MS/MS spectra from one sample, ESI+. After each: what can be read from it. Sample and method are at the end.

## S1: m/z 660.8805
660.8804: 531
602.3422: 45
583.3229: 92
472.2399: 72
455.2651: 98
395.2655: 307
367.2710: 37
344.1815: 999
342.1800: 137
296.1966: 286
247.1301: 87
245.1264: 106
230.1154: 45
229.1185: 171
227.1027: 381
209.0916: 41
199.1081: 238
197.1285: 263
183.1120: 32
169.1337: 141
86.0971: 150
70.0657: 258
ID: By mass alone: 86.0971 C5H12N+, 70.0657 C4H8N+. No formula scored well. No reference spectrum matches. Observed at 8.4 min.

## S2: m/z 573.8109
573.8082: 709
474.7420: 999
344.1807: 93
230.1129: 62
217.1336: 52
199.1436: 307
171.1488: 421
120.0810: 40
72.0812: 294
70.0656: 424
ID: By mass alone: 72.0812 C4H10N+, 70.0656 C4H8N+. No formula scored well. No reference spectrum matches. Observed at 7.7 min.

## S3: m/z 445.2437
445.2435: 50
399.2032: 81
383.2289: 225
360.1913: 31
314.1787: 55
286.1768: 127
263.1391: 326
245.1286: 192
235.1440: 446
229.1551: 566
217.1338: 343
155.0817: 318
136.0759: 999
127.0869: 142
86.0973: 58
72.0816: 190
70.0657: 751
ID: By mass alone: 136.0759 C8H10NO+, 127.0869 C6H11N2O+, 86.0973 C5H12N+, 72.0816 C4H10N+, 70.0657 C4H8N+. Formula candidates: C23H33N4O5+ (score 0.20, explains 100%). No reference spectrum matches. Observed at 7.8 min.

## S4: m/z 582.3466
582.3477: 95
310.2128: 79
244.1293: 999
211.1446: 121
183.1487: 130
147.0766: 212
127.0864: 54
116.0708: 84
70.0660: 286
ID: By mass alone: 116.0708 C5H10NO2+, 70.0660 C4H8N+. No formula scored well. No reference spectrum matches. Observed at 8.3 min.

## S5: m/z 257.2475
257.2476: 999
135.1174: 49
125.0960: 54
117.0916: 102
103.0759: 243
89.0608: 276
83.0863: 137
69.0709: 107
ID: Composition C16H33O2+; not identified further. Observed at 16.8 min.
Peak formulas, by exact mass: 69.0709: C5H9+ (loss of C11H24O2); 83.0863: C6H11+ (loss of C10H22O2); 103.0759: C5H11O2+ (loss of C11H22); 117.0916: C6H13O2+ (loss of C10H20); 125.0960: C8H13O+ (loss of C8H20O); 135.1174: C10H15+ (loss of C6H18O2); 257.2476: precursor

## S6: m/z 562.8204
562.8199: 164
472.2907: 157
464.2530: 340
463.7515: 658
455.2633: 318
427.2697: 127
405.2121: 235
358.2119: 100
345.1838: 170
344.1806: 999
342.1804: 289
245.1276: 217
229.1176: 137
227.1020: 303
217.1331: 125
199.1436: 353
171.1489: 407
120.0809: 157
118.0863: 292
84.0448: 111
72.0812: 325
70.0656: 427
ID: By mass alone: 120.0809 C8H10N+, 118.0863 C5H12NO2+, 84.0448 C4H6NO+, 72.0812 C4H10N+, 70.0656 C4H8N+. No formula scored well. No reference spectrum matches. Observed at 7.7 min.

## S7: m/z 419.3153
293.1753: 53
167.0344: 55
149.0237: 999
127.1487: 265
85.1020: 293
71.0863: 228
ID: Likely Diisononyl phthalate, CC(C)CCCCCCOC(=O)c1ccccc1C(=O)OCCCCCCC(C)C or a close isomer (C26H42O4, [M+H]+). Observed at 19.5 min.
Chance of each structure for C26H42O4 [M+H]+: Diisononyl phthalate, CC(C)CCCCCCOC(=O)c1ccccc1C(=O)OCCCCCCC(C)C, p=0.76; Bis(3,5,5-trimethylhexyl) phthalate, CC(CCOC(=O)c1ccccc1C(=O)OCCC(C)CC(C)(C)C)CC(C)(C)C, p=0.08; none of these, p=0.16
Peak formulas, by exact mass: 71.0863: C5H11+; 85.1020: C6H13+; 127.1487: C9H19+; 149.0237: C8H5O3+; 167.0344: C8H7O4+; 293.1753: C17H25O4+ (loss of C9H18)

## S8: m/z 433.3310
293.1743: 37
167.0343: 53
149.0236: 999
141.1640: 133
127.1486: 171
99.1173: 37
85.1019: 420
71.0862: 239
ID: Ion C27H45O4+, likely [M+H]+ of C27H44O4; structure open. Observed at 19.9 min.
Chance of each structure for C27H44O4 [M+H]+: 2-O-decyl 1-O-nonyl benzene-1,2-dicarboxylate, CCCCCCCCCCOC(=O)c1ccccc1C(=O)OCCCCCCCCC, p=0.30; CC(C)CCCCCCCOC(=O)c1ccccc1C(=O)OCCCCCCC(C)C, p=0.03; CC(CCCOC(=O)c1ccccc1C(=O)OCCC(C)CC(C)(C)C)CC(C)(C)C (in silico), p=0.03; none of these, p=0.64
Peak formulas, by exact mass: 71.0862: C5H11+; 85.1019: C6H13+; 127.1486: C9H19+; 141.1640: C10H21+; 149.0236: C8H5O3+; 167.0343: C8H7O4+

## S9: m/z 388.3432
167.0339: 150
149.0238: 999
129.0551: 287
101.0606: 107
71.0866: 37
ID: Composition C22H46NO4+; not identified further. Observed at 18.8 min.

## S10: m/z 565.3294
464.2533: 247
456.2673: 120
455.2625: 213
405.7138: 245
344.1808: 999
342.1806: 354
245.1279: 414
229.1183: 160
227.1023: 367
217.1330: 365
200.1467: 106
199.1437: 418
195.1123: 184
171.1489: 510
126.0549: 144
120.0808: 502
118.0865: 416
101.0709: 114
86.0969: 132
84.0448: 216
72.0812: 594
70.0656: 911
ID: By mass alone: 120.0808 C8H10N+, 118.0865 C5H12NO2+, 101.0709 C4H9N2O+, 86.0969 C5H12N+, 84.0448 C4H6NO+, 72.0812 C4H10N+, 70.0656 C4H8N+. No formula scored well. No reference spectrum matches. Observed at 7.8 min.

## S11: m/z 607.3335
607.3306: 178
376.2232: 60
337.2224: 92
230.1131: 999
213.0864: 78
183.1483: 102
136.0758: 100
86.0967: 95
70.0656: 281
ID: By mass alone: 86.0967 C5H12N+, 70.0656 C4H8N+. No formula scored well. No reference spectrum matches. Observed at 7.8 min.

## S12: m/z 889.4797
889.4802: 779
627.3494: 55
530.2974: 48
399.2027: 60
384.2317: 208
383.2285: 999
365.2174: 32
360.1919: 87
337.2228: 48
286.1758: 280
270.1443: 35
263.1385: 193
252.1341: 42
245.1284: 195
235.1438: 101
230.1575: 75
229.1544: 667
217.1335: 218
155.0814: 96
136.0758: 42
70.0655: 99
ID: Tentatively CCC(C)C(NC(=O)C1CCCN1C(=O)CNC(=O)C1CCCN1C(=O)C(Cc1ccccc1)NC(=O)C1CCCN1C(=O)C(Cc1ccc(O)cc1)NC(=O)C(N)C(C)C)C(=O)O or a related isomer (C46H64N8O10, [M+H]+). Observed at 7.7 min.
Chance of each structure for C46H64N8O10 [M+H]+: CCC(C)C(NC(=O)C1CCCN1C(=O)CNC(=O)C1CCCN1C(=O)C(Cc1ccccc1)NC(=O)C1CCCN1C(=O)C(Cc1ccc(O)cc1)NC(=O)C(N)C(C)C)C(=O)O, p=0.38; none of these, p=0.62
Peak formulas, by exact mass: 70.0655: C4H8N+; 136.0758: C8H10NO+; 155.0814: C7H11N2O2+; 217.1335: C13H17N2O+; 229.1544: C11H21N2O3+; 235.1438: C13H19N2O2+; 245.1284: C14H17N2O2+; 252.1341: C12H18N3O3+; 263.1385: C14H19N2O3+; 889.4802: precursor

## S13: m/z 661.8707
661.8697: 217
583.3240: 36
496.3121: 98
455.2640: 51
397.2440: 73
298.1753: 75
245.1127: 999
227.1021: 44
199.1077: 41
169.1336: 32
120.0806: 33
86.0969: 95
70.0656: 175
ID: By mass alone: 86.0969 C5H12N+, 70.0656 C4H8N+. No formula scored well. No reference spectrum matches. Observed at 8.0 min.

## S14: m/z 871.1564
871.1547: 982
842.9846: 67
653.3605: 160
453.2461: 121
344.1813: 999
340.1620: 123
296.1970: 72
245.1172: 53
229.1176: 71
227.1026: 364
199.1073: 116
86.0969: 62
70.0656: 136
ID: By mass alone: 86.0969 C5H12N+, 70.0656 C4H8N+. No formula scored well. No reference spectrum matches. Observed at 9.0 min.

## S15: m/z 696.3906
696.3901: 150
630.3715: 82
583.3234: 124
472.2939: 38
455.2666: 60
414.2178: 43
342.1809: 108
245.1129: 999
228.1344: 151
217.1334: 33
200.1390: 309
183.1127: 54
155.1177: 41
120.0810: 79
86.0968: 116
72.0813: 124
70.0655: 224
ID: By mass alone: 120.0810 C8H10N+, 86.0968 C5H12N+, 72.0813 C4H10N+, 70.0655 C4H8N+. No formula scored well. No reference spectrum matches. Observed at 8.7 min.

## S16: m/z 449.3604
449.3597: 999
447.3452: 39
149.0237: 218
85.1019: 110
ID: Composition C26H50NaO4+; not identified further. Another ion of the same compound would help confirm this. Observed at 20.5 min.

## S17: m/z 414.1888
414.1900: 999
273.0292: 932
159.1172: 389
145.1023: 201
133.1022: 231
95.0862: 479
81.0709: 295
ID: By mass alone: 159.1172 C12H15+, 95.0862 C7H11+, 81.0709 C6H9+. No formula scored well. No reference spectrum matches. Observed at 16.5 min.

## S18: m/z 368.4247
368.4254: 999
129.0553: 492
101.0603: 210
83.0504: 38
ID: Best ion formula, uncertain: C25H54N+. Observed at 18.8 min.

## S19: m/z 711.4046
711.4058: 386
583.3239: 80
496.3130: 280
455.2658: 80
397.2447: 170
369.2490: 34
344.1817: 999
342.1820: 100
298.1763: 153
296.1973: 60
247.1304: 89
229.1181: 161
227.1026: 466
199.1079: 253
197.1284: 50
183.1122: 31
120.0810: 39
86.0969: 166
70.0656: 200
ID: By mass alone: 86.0969 C5H12N+, 70.0656 C4H8N+. No formula scored well. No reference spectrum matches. Observed at 8.4 min.

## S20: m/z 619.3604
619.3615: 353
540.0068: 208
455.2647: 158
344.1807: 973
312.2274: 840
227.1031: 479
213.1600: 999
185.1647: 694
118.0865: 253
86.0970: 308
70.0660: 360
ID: By mass alone: 118.0865 C5H12NO2+, 86.0970 C5H12N+, 70.0660 C4H8N+. No formula scored well. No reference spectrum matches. Observed at 8.5 min.

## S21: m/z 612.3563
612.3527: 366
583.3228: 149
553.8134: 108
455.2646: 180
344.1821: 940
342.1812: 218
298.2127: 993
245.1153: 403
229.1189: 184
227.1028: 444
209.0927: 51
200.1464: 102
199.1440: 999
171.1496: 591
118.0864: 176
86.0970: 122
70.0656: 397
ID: By mass alone: 171.1496 C9H19N2O+, 118.0864 C5H12NO2+, 86.0970 C5H12N+, 70.0656 C4H8N+. No formula scored well. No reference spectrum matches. Observed at 8.2 min.

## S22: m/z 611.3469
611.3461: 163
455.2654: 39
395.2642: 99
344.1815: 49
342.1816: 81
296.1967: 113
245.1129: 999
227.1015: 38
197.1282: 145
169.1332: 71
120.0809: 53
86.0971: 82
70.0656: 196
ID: By mass alone: 120.0809 C8H10N+, 86.0971 C5H12N+, 70.0656 C4H8N+. No formula scored well. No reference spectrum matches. Observed at 8.0 min.

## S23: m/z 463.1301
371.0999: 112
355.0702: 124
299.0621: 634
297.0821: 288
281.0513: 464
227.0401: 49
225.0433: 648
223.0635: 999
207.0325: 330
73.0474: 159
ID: No formula scored well. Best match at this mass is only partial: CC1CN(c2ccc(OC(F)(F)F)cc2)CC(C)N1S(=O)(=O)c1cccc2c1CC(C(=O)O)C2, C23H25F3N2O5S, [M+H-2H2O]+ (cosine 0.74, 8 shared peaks). Observed at 15.3 min.

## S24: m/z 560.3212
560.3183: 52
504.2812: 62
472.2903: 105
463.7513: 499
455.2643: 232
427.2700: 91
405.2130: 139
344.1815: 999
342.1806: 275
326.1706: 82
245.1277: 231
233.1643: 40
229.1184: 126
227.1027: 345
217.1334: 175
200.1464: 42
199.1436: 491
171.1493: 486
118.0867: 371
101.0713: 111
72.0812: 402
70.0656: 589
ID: By mass alone: 118.0867 C5H12NO2+, 101.0713 C4H9N2O+, 72.0812 C4H10N+, 70.0656 C4H8N+. No formula scored well. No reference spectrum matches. Observed at 7.8 min.

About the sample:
Mass spectrometer: impact II
Run type: medium control
Medium: seawater medium A
Dataset: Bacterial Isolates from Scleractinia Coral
